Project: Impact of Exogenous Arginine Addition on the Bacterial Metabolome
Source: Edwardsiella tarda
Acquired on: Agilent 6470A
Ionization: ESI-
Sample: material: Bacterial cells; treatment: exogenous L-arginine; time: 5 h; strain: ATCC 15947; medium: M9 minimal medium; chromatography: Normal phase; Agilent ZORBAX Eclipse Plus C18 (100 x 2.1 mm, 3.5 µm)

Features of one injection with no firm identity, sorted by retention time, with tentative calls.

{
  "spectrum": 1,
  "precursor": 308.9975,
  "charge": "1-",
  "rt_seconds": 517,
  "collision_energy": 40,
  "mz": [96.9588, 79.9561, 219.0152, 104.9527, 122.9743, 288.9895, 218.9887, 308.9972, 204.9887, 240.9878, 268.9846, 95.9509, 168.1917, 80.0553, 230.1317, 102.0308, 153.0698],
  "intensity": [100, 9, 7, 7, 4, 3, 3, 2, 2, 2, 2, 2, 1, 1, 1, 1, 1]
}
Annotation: Reads as inorganic or metal-containing ion. Confidence 0.80. The spectrum may be mixed.

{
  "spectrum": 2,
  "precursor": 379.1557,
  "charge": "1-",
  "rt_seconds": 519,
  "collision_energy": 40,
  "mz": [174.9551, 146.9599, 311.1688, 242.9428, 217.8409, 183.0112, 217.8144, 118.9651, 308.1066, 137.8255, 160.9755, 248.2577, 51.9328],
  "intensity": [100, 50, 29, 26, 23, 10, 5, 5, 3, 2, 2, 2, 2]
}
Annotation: Tentative composition C18H28NaO5S-. This ion alone may not settle the call. Some main peaks are unassigned, so the spectrum may be mixed. The spectrum may be mixed.

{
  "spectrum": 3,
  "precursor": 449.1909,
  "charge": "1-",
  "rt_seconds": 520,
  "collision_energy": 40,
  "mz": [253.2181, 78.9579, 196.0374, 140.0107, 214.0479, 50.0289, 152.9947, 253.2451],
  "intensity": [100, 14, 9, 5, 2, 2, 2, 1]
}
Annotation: Unassigned. The spectrum may be mixed.

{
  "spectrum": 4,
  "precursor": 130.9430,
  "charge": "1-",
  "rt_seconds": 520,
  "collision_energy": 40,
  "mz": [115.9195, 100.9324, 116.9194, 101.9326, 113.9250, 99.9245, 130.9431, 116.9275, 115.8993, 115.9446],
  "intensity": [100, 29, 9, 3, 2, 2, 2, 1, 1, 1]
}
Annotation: Reads as inorganic or metal-containing ion. Confidence 0.80.

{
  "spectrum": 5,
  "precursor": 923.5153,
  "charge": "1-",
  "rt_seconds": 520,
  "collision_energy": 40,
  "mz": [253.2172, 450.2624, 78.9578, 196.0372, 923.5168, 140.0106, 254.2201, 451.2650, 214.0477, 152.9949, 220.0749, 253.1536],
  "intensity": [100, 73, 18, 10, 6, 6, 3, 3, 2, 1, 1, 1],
  "ann": ["", "", "O3P-", "", "precursor", "", "", "", "", "", "", ""]
}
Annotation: Tentative composition C42H82N2NaO14P2-. This ion alone may not settle the call. Confidence 0.83.

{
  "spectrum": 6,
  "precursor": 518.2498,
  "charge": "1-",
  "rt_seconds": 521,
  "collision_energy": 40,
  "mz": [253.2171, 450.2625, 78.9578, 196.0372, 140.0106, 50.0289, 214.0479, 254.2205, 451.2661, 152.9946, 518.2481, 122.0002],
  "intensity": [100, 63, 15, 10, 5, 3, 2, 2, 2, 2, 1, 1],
  "ann": ["C16H29O2-", "", "O3P-", "", "C2H7NO4P-", "", "", "", "", "", "precursor", ""]
}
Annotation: Tentative composition C24H41NO9P-. This ion alone may not settle the call. Confidence 0.64.

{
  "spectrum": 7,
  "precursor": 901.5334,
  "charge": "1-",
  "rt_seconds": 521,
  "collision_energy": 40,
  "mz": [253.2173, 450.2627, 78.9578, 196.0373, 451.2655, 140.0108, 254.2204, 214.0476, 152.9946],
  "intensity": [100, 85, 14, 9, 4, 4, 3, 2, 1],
  "ann": ["", "", "O3P-", "", "", "C2H7NO4P-", "", "", ""]
}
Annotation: Tentative composition C42H83N2O14P2-. Class: Glycerophospholipids. Confidence 0.85.

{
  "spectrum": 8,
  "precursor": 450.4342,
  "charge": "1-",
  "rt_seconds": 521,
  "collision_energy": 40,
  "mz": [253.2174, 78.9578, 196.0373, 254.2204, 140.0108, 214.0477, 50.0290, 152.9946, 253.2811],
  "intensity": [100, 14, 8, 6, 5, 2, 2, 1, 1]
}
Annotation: Candidate ion formulas, none certain: C29H56NO2- (score 0.44, explains 58%). The spectrum may be mixed.

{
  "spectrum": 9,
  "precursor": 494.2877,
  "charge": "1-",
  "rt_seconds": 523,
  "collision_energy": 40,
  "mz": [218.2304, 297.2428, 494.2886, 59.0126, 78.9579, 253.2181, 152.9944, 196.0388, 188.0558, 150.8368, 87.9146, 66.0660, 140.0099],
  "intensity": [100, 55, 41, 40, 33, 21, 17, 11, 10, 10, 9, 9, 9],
  "ann": ["", "C18H33O3- (loss of C5H12NO5P)", "precursor", "C2H3O2-", "O3P-", "C16H29O2-", "C3H6O5P-", "", "C7H10NO5-", "", "", "", "C2H7NO4P-"]
}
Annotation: Tentative composition C23H45NO8P-. Confidence 0.67.

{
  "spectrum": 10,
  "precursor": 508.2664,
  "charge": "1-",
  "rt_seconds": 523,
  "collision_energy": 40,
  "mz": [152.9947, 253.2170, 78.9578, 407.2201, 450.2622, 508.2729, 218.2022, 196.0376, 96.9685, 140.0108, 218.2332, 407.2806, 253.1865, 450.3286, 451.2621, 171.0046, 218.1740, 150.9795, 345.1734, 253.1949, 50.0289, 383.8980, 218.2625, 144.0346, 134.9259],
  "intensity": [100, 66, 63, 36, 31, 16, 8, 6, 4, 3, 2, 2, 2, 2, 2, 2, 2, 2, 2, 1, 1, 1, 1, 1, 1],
  "ann": ["C3H6O5P-", "C16H29O2-", "O3P-", "", "", "", "", "", "", "", "", "", "", "", "", "", "", "", "", "", "", "", "", "", ""]
}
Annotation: Likely the lipid LPS 17:1 (C23H44NO9P, [M-H]-). Confidence 0.89.

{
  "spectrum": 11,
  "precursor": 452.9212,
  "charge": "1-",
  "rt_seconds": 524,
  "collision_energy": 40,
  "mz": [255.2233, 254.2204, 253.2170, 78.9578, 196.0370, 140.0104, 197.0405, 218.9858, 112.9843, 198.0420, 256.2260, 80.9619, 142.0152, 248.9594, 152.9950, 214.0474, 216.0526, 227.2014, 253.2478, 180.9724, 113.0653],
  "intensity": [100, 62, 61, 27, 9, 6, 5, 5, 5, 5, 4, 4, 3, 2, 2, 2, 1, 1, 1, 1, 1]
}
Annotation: Reads as inorganic or metal-containing ion. A better scan would help confirm this. Confidence 0.78. The spectrum may be mixed.

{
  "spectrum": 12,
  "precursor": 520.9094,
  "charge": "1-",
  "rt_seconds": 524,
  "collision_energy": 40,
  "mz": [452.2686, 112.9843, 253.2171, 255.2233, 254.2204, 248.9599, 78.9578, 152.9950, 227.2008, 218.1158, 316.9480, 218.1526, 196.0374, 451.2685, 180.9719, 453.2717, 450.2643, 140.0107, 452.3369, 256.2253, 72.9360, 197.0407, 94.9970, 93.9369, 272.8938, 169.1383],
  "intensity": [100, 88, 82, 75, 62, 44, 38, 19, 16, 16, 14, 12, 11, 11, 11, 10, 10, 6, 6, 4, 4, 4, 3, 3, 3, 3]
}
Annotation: Reads as inorganic or metal-containing ion. A better scan would help confirm this. Confidence 0.78. The spectrum may be mixed.

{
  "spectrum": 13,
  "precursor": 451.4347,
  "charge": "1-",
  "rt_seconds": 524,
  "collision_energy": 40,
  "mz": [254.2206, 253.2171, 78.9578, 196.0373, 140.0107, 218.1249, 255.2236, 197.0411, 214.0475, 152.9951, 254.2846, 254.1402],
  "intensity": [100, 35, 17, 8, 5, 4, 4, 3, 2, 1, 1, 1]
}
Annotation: Candidate ion formulas, none certain: C27H55N4O- (score 0.08, explains 56%). The spectrum may be mixed.

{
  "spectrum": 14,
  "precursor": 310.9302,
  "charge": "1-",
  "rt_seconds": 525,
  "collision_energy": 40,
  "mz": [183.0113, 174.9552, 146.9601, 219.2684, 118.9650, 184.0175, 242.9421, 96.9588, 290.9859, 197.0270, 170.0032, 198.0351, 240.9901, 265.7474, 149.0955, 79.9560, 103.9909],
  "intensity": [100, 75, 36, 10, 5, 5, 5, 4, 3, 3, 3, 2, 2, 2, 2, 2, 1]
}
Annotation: Reads as inorganic or metal-containing ion. Confidence 0.80. The spectrum may be mixed.

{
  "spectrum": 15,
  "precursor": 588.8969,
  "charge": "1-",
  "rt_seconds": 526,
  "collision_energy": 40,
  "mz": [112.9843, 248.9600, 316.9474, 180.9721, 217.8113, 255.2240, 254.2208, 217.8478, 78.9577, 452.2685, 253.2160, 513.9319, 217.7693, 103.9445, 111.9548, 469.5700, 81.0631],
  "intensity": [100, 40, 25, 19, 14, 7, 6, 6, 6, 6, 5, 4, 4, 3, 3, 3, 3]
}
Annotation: Reads as inorganic or metal-containing ion. Confidence 0.80.

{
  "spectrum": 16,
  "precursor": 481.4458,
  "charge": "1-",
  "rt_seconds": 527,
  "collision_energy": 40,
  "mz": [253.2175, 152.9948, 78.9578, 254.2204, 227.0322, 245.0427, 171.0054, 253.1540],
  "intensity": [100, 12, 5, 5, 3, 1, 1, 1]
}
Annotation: Candidate ion formulas, none certain: C28H57N4O2- (score 0.08, explains 70%). The spectrum may be mixed.
